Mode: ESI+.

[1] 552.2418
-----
93.0696; 10.05% <C7H9+>
95.0851; 10.97% <C7H11+>
97.0643; 11.93% <C6H9O+>
107.0851; 6.04% <C8H11+>
119.0850; 6.23% <C9H11+>
121.0641; 6.43% <C8H9O+>
121.1007; 13.31% <C9H13+>
123.0798; 9.71% <C8H11O+>
135.0796; 12.29% <C9H11O+>
147.0798; 6.36% <C10H11O+>
149.0960; 11.78% <C10H13O+>
151.0747; 10.88% <C9H11O2+>
157.1010; 9.43% <C12H13+>
159.1170; 6.06% <C12H15+>
161.0956; 18.49% <C11H13O+>
163.0750; 12.31% <C10H11O2+>
165.0901; 9.16% <C10H13O2+>
171.1160; 6.10% <C13H15+>
173.0951; 10.12% <C12H13O+>
175.0748; 15.88% <C11H11O2+>
177.0912; 9.96% <C11H13O2+>
191.0685; 5.88% <C11H11O3+>
191.1060; 14.53% <C12H15O2+>
199.1115; 6.02% <C14H15O+>
201.0903; 10.22% <C13H13O2+>
205.0849; 9.81% <C12H13O3+>
215.1062; 11.13% <C14H15O2+>
217.0852; 13.01% <C13H13O3+>
217.1213; 18.71% <C14H17O2+>
219.1010; 10.58% <C13H15O3+>
233.0798; 6.41% <C13H13O4+>
445.1848; 15.00% <C24H29O8+>
471.1992; 14.78% <C26H31O8+ (CH7NO3 lost)>
489.2129; 12.21%
499.1888; 24.55%
517.2036; 100.00% <C27H33O10+ (H2O + NH3 lost)>
-----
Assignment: Likely formula C27H34O11 ([M+NH4]+, ion C27H38NO11+). Eluted at 385 s.

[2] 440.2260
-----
109.0644; 30.30% <C7H9O+>
123.0799; 34.99% <C8H11O+>
137.0593; 32.76% <C8H9O2+>
167.0695; 24.90% <C9H11O3+>
191.1060; 30.88% <C12H15O2+>
203.1060; 31.64% <C13H15O2+>
215.1064; 27.71% <C14H15O2+>
271.1317; 26.00%
285.1093; 24.50%
285.1474; 31.59%
299.1261; 44.31%
299.1629; 32.91% <C19H23O3+>
303.1212; 29.15%
313.1417; 37.23% <C19H21O4+>
317.1372; 27.08%
327.1200; 27.34% <C19H19O5+>
327.1584; 39.14% <C20H23O4+>
331.1519; 30.20% <C19H23O5+>
341.1729; 27.15% <C21H25O4+ (CH9NO4 lost)>
345.1328; 50.49% <C19H21O6+ (C3H13NO2 lost)>
345.1617; 40.50%
359.1463; 43.82% <C20H23O6+ (C2H11NO2 lost)>
359.1843; 48.83% <C21H27O5+ (CH7NO3 lost)>
363.1416; 26.25% <C19H23O7+ (C3H11NO lost)>
369.1690; 27.81% <C22H25O5+ (H9NO3 lost)>
373.1265; 30.86%
373.1640; 27.69% <C21H25O6+ (CH9NO2 lost)>
377.1558; 41.41%
377.1956; 28.49% <C21H29O6+ (CH5NO2 lost)>
387.1400; 30.30%
387.1806; 87.30%
391.1349; 43.95%
405.1435; 100.00%
405.1969; 98.39%
423.1554; 68.51%
423.2057; 29.10%
-----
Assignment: Likely formula C22H30O8 ([M+NH4]+, ion C22H34NO8+). Eluted at 387 s.

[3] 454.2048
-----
119.0851; 25.95% <C9H11+>
121.1009; 23.45% <C9H13+>
123.0800; 28.22% <C8H11O+>
135.0797; 22.78% <C9H11O+>
139.0753; 22.41% <C8H11O2+>
145.1005; 22.67% <C11H13+>
149.0956; 30.52% <C10H13O+>
165.0906; 24.68% <C10H13O2+>
173.0956; 28.00% <C12H13O+>
177.0902; 26.25% <C11H13O2+>
179.1061; 21.95% <C11H15O2+>
189.0903; 24.24% <C12H13O2+>
191.1055; 23.54% <C12H15O2+>
229.1215; 22.22% <C15H17O2+>
271.1312; 36.82% <C17H19O3+>
285.1471; 24.95% <C18H21O3+>
313.1412; 27.27% <C19H21O4+>
317.1370; 28.74% <C18H21O5+>
327.1577; 32.98% <C20H23O4+>
331.1522; 29.49% <C19H23O5+>
341.1375; 28.44% <C20H21O5+>
341.1741; 27.86% <C21H25O4+>
355.1517; 31.54% <C21H23O5+ (CH9NO4 lost)>
355.1899; 33.42%
359.1471; 48.36% <C20H23O6+ (C2H9NO3 lost)>
373.1628; 38.23% <C21H25O6+ (CH7NO3 lost)>
373.2008; 30.13%
383.1821; 25.95%
387.1382; 41.04%
391.1725; 47.46% <C21H27O7+ (CH5NO2 lost)>
401.1485; 38.45%
401.1989; 51.61%
405.1541; 31.10% <C21H25O8+ (CH7NO lost)>
419.1624; 100.00%
419.2089; 49.93%
437.1802; 49.51% <C22H29O9+ (NH3 lost)>
-----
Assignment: Likely formula C22H28O9 ([M+NH4]+, ion C22H32NO9+). Eluted at 390 s.

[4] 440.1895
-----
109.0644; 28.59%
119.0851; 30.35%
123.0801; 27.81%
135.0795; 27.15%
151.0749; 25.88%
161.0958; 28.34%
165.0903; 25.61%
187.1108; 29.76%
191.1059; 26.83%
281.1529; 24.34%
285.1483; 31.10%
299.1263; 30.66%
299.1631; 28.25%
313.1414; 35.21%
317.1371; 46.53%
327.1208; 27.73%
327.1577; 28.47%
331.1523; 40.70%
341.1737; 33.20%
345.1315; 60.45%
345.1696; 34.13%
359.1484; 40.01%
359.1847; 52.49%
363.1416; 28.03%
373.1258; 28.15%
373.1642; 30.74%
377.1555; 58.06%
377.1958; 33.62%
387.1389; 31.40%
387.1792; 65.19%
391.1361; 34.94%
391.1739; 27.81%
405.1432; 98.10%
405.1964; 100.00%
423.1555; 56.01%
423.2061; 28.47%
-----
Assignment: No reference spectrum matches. Formula: undetermined. Low-mass fragments fit 123.0801 C8H11O+, 119.0851 C9H11+, 109.0644 C7H9O+. Eluted at 393 s.

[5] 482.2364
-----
83.0488; 18.49% <C5H7O+>
107.0852; 27.05% <C8H11+>
109.0643; 32.40% <C7H9O+>
121.0643; 20.04% <C8H9O+>
121.1005; 18.42% <C9H13+>
123.0797; 38.77% <C8H11O+>
125.0591; 21.68% <C7H9O2+>
135.0800; 27.10% <C9H11O+>
137.0952; 19.07% <C9H13O+>
139.0745; 23.06% <C8H11O2+>
145.1008; 20.84% <C11H13+>
147.0798; 20.92% <C10H11O+>
151.0746; 24.01% <C9H11O2+>
161.0958; 22.08% <C11H13O+>
163.0748; 19.96% <C10H11O2+>
165.0896; 19.67% <C10H13O2+>
173.0949; 19.52% <C12H13O+>
177.0905; 24.61% <C11H13O2+>
191.1060; 26.05% <C12H15O2+>
203.1061; 23.82% <C13H15O2+>
215.1056; 21.57% <C14H15O2+>
241.1214; 21.41% <C16H17O2+>
245.1165; 21.70% <C15H17O3+>
263.1258; 20.25% <C15H19O4+>
341.1736; 39.36% <C21H25O4+>
355.1523; 19.86% <C21H23O5+>
355.1895; 20.12% <C22H27O4+>
373.1622; 20.18% <C21H25O6+>
383.1830; 30.62% <C23H27O5+ (CH9NO4 lost)>
387.1801; 31.01% <C22H27O6+ (C2H9NO3 lost)>
401.1565; 27.03% <C22H25O7+ (C2H11NO2 lost)>
401.1986; 41.85%
419.2097; 62.35%
429.1885; 65.28% <C24H29O7+ (2 H2O + NH3 lost)>
447.2047; 100.00%
465.1634; 20.85%
-----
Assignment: Likely formula C24H32O9 ([M+NH4]+, ion C24H36NO9+). This scan alone may not settle the call. Eluted at 395 s.

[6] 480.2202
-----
93.0695; 27.25% <C7H9+>
95.0852; 27.59% <C7H11+>
107.0851; 28.25% <C8H11+>
109.0646; 36.72% <C7H9O+>
119.0852; 30.27% <C9H11+>
121.0641; 27.12% <C8H9O+>
121.1006; 26.56% <C9H13+>
123.0798; 34.03% <C8H11O+>
133.1007; 29.83% <C10H13+>
135.0802; 31.69% <C9H11O+>
137.0590; 22.53% <C8H9O2+>
145.1008; 28.52% <C11H13+>
149.0954; 30.79% <C10H13O+>
151.0750; 27.32% <C9H11O2+>
157.1006; 29.15% <C12H13+>
161.0954; 29.17% <C11H13O+>
163.0749; 26.61% <C10H11O2+>
167.0700; 15.58% <C9H11O3+>
173.0955; 29.25% <C12H13O+>
175.0747; 15.84% <C11H11O2+>
177.0907; 24.00% <C11H13O2+>
185.0952; 15.87% <C13H13O+>
187.1109; 28.69% <C13H15O+>
203.1058; 15.65% <C13H15O2+>
283.1316; 28.08% <C18H19O3+>
339.1579; 31.86% <C21H23O4+>
353.1728; 26.29% <C22H25O4+>
381.1682; 28.52% <C23H25O5+ (CH9NO4 lost)>
381.2052; 25.15%
385.1234; 23.23%
385.1650; 28.83%
399.1784; 42.55% <C23H27O6+ (CH7NO3 lost)>
417.1892; 38.60% <C23H29O7+ (CH5NO2 lost)>
427.1648; 68.70%
445.1781; 100.00%
463.1941; 71.29% <C24H31O9+ (NH3 lost)>
-----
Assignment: Likely formula C24H30O9 ([M+NH4]+, ion C24H34NO9+). Eluted at 398 s.

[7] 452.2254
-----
109.0643; 20.53% <C7H9O+>
123.0798; 21.70% <C8H11O+>
135.0797; 22.90% <C9H11O+>
163.0749; 21.85% <C10H11O2+>
165.0899; 19.36% <C10H13O2+>
173.0953; 19.15% <C12H13O+>
175.1108; 25.07% <C12H15O+>
177.0904; 19.13% <C11H13O2+>
191.1054; 20.67% <C12H15O2+>
215.1057; 23.10% <C14H15O2+>
231.1005; 21.34% <C14H15O3+>
269.1157; 20.64%
283.1314; 19.98%
297.1463; 20.32%
297.1829; 19.19% <C20H25O2+>
311.1627; 28.03% <C20H23O3+>
325.1786; 24.15% <C21H25O3+>
329.1370; 24.41%
329.1739; 21.15% <C20H25O4+>
339.1571; 26.98% <C21H23O4+>
341.0643; 38.60%
353.1735; 24.91% <C22H25O4+ (CH9NO4 lost)>
357.1317; 31.59% <C20H21O6+ (C3H13NO2 lost)>
357.1684; 18.99% <C21H25O5+ (C2H9NO3 lost)>
371.1455; 23.28%
371.1845; 41.21% <C22H27O5+ (CH7NO3 lost)>
375.1423; 19.19% <C20H23O7+ (C3H11NO lost)>
385.1651; 32.18%
389.1560; 29.69%
389.1997; 36.77%
399.1773; 42.90% <C23H27O6+ (2 H2O + NH3 lost)>
399.2177; 20.91%
417.1490; 36.57%
417.1931; 100.00%
435.1593; 37.79%
435.2097; 53.42%
-----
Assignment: Likely formula C23H30O8 ([M+NH4]+, ion C23H34NO8+). Eluted at 402 s.

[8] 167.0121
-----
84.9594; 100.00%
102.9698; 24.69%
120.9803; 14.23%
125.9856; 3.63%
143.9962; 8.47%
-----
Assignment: Reads as inorganic or metal-containing ion. Eluted at 408 s.

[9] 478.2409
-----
107.0850; 15.33% <C8H11+>
109.0644; 14.67% <C7H9O+>
123.0800; 20.75% <C8H11O+>
133.1005; 14.67% <C10H13+>
135.0798; 15.27% <C9H11O+>
147.0798; 15.47% <C10H11O+>
157.1010; 19.52% <C12H13+>
159.0801; 14.78% <C11H11O+>
161.0959; 16.24% <C11H13O+>
173.0957; 16.04% <C12H13O+>
175.1107; 26.83% <C12H15O+>
179.1058; 38.45% <C11H15O2+>
189.0902; 18.85% <C12H13O2+>
201.0898; 25.29% <C13H13O2+>
203.1060; 23.52% <C13H15O2+>
205.0849; 18.21% <C12H13O3+>
213.1263; 16.19% <C15H17O+>
219.1008; 14.84% <C13H15O3+>
335.1995; 39.33% <C23H27O2+>
337.1786; 16.66% <C22H25O3+>
351.1562; 15.97% <C22H23O4+>
351.1948; 17.87% <C23H27O3+>
353.2108; 58.06% <C23H29O3+>
355.1522; 15.89%
363.1966; 26.59%
365.1740; 14.94% <C23H25O4+>
379.1899; 21.81% <C24H27O4+ (CH9NO4 lost)>
381.2050; 100.00% <C24H29O4+ (CH7NO4 lost)>
397.2000; 38.45% <C24H29O5+ (CH7NO3 lost)>
399.2167; 47.41% <C24H31O5+ (CH5NO3 lost)>
415.1689; 17.57%
415.2122; 19.14%
425.1952; 59.72% <C25H29O6+ (2 H2O + NH3 lost)>
443.1566; 19.56%
443.2123; 70.75%
461.2263; 27.29%
-----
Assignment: Ion formula probably C25H36NO8+. Eluted at 409 s.

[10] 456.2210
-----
97.0645; 22.18% <C6H9O+>
109.0644; 36.11% <C7H9O+>
119.0853; 25.88% <C9H11+>
123.0802; 23.33% <C8H11O+>
125.0592; 14.87% <C7H9O2+>
133.1006; 23.66% <C10H13+>
149.0957; 25.83% <C10H13O+>
165.0905; 32.91% <C10H13O2+>
167.0695; 14.55% <C9H11O3+>
173.0951; 24.08% <C12H13O+>
177.0908; 30.25% <C11H13O2+>
189.0909; 28.74% <C12H13O2+>
205.1212; 15.00% <C13H17O2+>
215.1058; 26.56% <C14H15O2+>
229.1223; 24.06% <C15H17O2+>
255.1372; 23.10%
259.1307; 29.59% <C16H19O3+>
283.1318; 14.76%
287.1269; 22.97%
315.1570; 21.42% <C19H23O4+>
329.1372; 26.61% <C19H21O5+>
343.1519; 40.38% <C20H23O5+>
347.1480; 20.76% <C19H23O6+>
361.1257; 26.17% <C19H21O7+ (C3H13NO2 lost)>
361.1658; 55.18%
371.1480; 31.69% <C21H23O6+ (CH11NO3 lost)>
375.1408; 26.32% <C20H23O7+ (C2H11NO2 lost)>
375.1804; 41.80%
389.1570; 33.37% <C21H25O7+ (CH9NO2 lost)>
393.1886; 33.33% <C21H29O7+ (CH5NO2 lost)>
403.1685; 54.25%
403.2121; 39.09%
407.1696; 26.22% <C21H27O8+ (CH7NO lost)>
421.1382; 28.69%
421.1878; 100.00%
456.2173; 25.66% <C22H34NO9+ precursor>
-----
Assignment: Likely formula C22H30O9 ([M+NH4]+, ion C22H34NO9+). Eluted at 410 s.

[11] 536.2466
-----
97.0643; 23.00% <C6H9O+>
107.0851; 25.27% <C8H11+>
109.0646; 26.71% <C7H9O+>
119.0851; 26.68% <C9H11+>
123.0800; 12.96% <C8H11O+>
133.1011; 13.24% <C10H13+>
135.0800; 26.42% <C9H11O+>
145.1006; 13.93% <C11H13+>
147.0798; 23.63% <C10H11O+>
149.0961; 29.44% <C10H13O+>
151.0749; 28.91% <C9H11O2+>
157.1008; 13.61% <C12H13+>
159.1162; 13.10% <C12H15+>
161.0958; 22.92% <C11H13O+>
165.0909; 24.02% <C10H13O2+>
173.0955; 26.81% <C12H13O+>
175.1110; 13.61% <C12H15O+>
177.0905; 31.25% <C11H13O2+>
179.1054; 13.04% <C11H15O2+>
187.1112; 23.03% <C13H15O+>
189.0903; 21.97% <C12H13O2+>
191.1060; 21.59% <C12H15O2+>
193.0844; 21.11% <C11H13O3+>
201.0905; 23.21% <C13H13O2+>
203.1062; 12.94% <C13H15O2+>
207.1004; 13.65% <C12H15O3+>
215.1060; 22.25% <C14H15O2+>
217.0845; 13.49% <C13H13O3+>
221.1163; 12.90% <C13H17O3+>
379.1884; 21.40% <C24H27O4+>
395.1846; 22.61% <C24H27O5+>
437.1924; 13.15% <C26H29O6+ (CH9NO4 lost)>
455.2095; 24.50%
473.2167; 28.66% <C26H33O8+ (CH5NO2 lost)>
483.1974; 47.39% <C27H31O8+ (2 H2O + NH3 lost)>
501.2106; 100.00% <C27H33O9+ (H2O + NH3 lost)>
-----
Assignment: Ion formula probably C27H38NO10+. Eluted at 411 s.
Candidates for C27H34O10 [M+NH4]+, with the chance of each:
  0.38 COC(=O)C(O)C1C2(C)CC3(O)C4C(OC56CC(=O)OC(c7ccoc7)C5(C)CCC(C13C)C46O)C2O
  0.03 COC(=O)C(O)C1C2(C)CC3(O)OC4(CC(=O)C2O)C2CC(=O)OC(c5ccoc5)C2(C)CCC4C13C
  0.59 other

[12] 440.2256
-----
95.0852; 24.06% <C7H11+>
107.0851; 19.48% <C8H11+>
109.0644; 21.44% <C7H9O+>
119.0853; 25.56% <C9H11+>
123.0800; 18.41% <C8H11O+>
133.1004; 20.07% <C10H13+>
135.0798; 25.39% <C9H11O+>
161.0952; 18.40% <C11H13O+>
163.0746; 19.37% <C10H11O2+>
165.0905; 18.37% <C10H13O2+>
173.0957; 18.53% <C12H13O+>
189.0904; 23.55% <C12H13O2+>
215.1061; 18.81% <C14H15O2+>
281.1513; 20.63% <C19H21O2+>
285.1465; 27.27%
299.1259; 31.84%
299.1615; 20.14%
301.1415; 17.69%
327.1571; 27.37% <C20H23O4+>
331.1523; 19.79% <C19H23O5+>
341.1738; 27.34% <C21H25O4+ (CH9NO4 lost)>
345.1325; 34.28% <C19H21O6+ (C3H13NO2 lost)>
345.1683; 20.81% <C20H25O5+ (C2H9NO3 lost)>
359.1463; 33.96% <C20H23O6+ (C2H11NO2 lost)>
359.1841; 34.79% <C21H27O5+ (CH7NO3 lost)>
363.1412; 24.99% <C19H23O7+ (C3H11NO lost)>
373.1251; 24.80%
373.1655; 31.45%
377.1568; 34.99% <C20H25O7+ (C2H9NO lost)>
377.1986; 34.45%
387.1788; 51.76% <C22H27O6+ (2 H2O + NH3 lost)>
391.1325; 39.16%
405.1494; 41.72%
405.1925; 100.00%
423.1547; 37.11%
423.2033; 26.42%
-----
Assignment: Likely formula C22H30O8 ([M+NH4]+, ion C22H34NO8+). This scan alone may not settle the call. Eluted at 411 s.

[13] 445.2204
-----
83.0492; 25.77% <C5H7O+>
95.0853; 22.90% <C7H11+>
107.0852; 49.30% <C8H11+>
121.1006; 26.40% <C9H13+>
123.0801; 26.84% <C8H11O+>
133.1008; 27.82% <C10H13+>
135.0800; 44.64% <C9H11O+>
139.0747; 23.37% <C8H11O2+>
145.1012; 53.15% <C11H13+>
147.0805; 43.45% <C10H11O+>
151.0744; 24.98% <C9H11O2+>
157.1011; 22.86% <C12H13+>
159.0800; 23.13% <C11H11O+>
161.0957; 53.57% <C11H13O+>
163.0748; 54.31% <C10H11O2+>
163.1113; 25.84% <C11H15O+>
173.0953; 81.51% <C12H13O+>
175.0751; 56.27% <C11H11O2+>
177.0909; 42.02% <C11H13O2+>
185.0952; 51.02% <C13H13O+>
187.1112; 52.10% <C13H15O+>
199.1110; 24.32% <C14H15O+>
201.0897; 100.00% <C13H13O2+>
211.1116; 23.53% <C15H15O+>
213.1269; 27.45% <C15H17O+>
215.1064; 44.22% <C14H15O2+>
219.1006; 24.75% <C13H15O3+>
233.1158; 70.90% <C14H17O3+>
321.1830; 23.53% <C22H25O2+>
325.1768; 24.65%
339.1578; 24.67% <C21H23O4+>
367.1902; 37.25% <C23H27O4+ (C2H6O3 lost)>
381.2077; 24.53%
385.1617; 28.15% <C22H25O6+ (C3H8O lost)>
427.1685; 26.33%
427.2141; 52.94%
-----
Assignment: Ion formula probably C25H33O7+. Eluted at 412 s.

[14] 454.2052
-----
109.0645; 30.47% <C7H9O+>
119.0851; 28.12% <C9H11+>
123.0800; 34.01% <C8H11O+>
135.0799; 25.44% <C9H11O+>
137.0593; 29.52% <C8H9O2+>
145.1008; 31.64% <C11H13+>
149.0958; 28.61% <C10H13O+>
151.0748; 34.01% <C9H11O2+>
159.0798; 29.47% <C11H11O+>
161.0957; 30.47% <C11H13O+>
167.0705; 24.93% <C9H11O3+>
173.0953; 35.52% <C12H13O+>
191.1058; 28.66% <C12H15O2+>
201.0903; 25.20% <C13H13O2+>
205.0854; 29.00% <C12H13O3+>
255.1359; 24.91% <C17H19O2+>
299.1263; 25.49%
331.1517; 26.78% <C19H23O5+>
341.1357; 34.69% <C20H21O5+>
341.1743; 29.76% <C21H25O4+>
355.1902; 36.06%
359.1466; 48.95% <C20H23O6+ (C2H9NO3 lost)>
359.1845; 32.91% <C21H27O5+ (CH5NO4 lost)>
373.1606; 47.27%
373.2005; 32.76%
377.1590; 27.54% <C20H25O7+ (C2H7NO2 lost)>
387.1402; 29.13%
387.1805; 35.01%
391.1685; 48.90%
391.2115; 32.25%
401.1557; 41.89%
401.1998; 64.94%
405.1548; 31.69%
419.1608; 100.00%
419.2180; 55.47%
437.1766; 61.77%
-----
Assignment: Likely formula C22H28O9 ([M+NH4]+, ion C22H32NO9+). Eluted at 412 s.
Candidates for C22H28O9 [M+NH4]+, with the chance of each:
  0.20 holocanthone, CC(=O)OC1C(=O)OC2CC3C(C)=CC(=O)C(O)C3(C)C3C4(O)OCC23C1C(C)C4O
  0.80 other

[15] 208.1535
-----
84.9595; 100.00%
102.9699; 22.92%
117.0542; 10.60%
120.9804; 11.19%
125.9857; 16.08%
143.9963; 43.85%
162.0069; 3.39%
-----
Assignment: Likely formula C9H18O4 ([M+NH4]+, ion C9H22NO4+). Some main peaks are unassigned, so the spectrum may be mixed. Eluted at 414 s.

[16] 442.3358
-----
95.0852; 4.58% <C7H11+>
97.0645; 6.35% <C6H9O+>
99.0436; 4.46% <C5H7O2+>
99.0801; 4.86% <C6H11O+>
107.0852; 4.06% <C8H11+>
115.0750; 11.62% <C6H11O2+>
117.0905; 100.00% <C6H13O2+>
125.0592; 4.53% <C7H9O2+>
135.0800; 4.50% <C9H11O+>
151.0749; 4.77% <C9H11O2+>
161.0957; 4.13% <C11H13O+>
175.1323; 39.31% <C9H19O3+>
187.1117; 4.77% <C13H15O+>
189.0909; 5.15% <C12H13O2+>
215.1071; 4.14%
217.1225; 4.12%
233.1738; 13.06% <C12H25O4+>
251.1843; 5.65% <C12H27O5+>
259.1313; 4.78%
283.1316; 4.69%
287.1263; 5.01%
301.1421; 4.52%
311.1262; 4.35%
329.1375; 4.85%
329.1738; 4.82%
347.1478; 6.87%
361.1626; 6.74%
375.1424; 6.20%
379.1731; 5.64%
389.1542; 4.56%
389.1995; 8.15%
393.1538; 4.42%
407.1651; 14.61%
407.2086; 5.72%
425.1819; 5.26%
425.3078; 10.06% <C21H45O8+ (NH3 lost)>
-----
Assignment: [M+NH4]+ of C21H44O8; probably PPG (7), CC(O)COC(C)COC(C)COC(C)COC(C)COC(C)COC(C)CO or a near isomer. Likely class: Organooxygen compounds. This scan alone may not settle the call. Eluted at 417 s.
Candidates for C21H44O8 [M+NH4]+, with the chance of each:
  0.15 PPG (7), CC(O)COC(C)COC(C)COC(C)COC(C)COC(C)COC(C)CO
  0.85 other

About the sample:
Source given for the study: environmental samples
Mass spectrometer: Q Exactive
Material: soil dissolved organic matter
Extract: solid phase extraction (PPL), methanol
Setting: Amazon rain-forest soil
Method: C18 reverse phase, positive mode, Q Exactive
Data set: Soil DOM
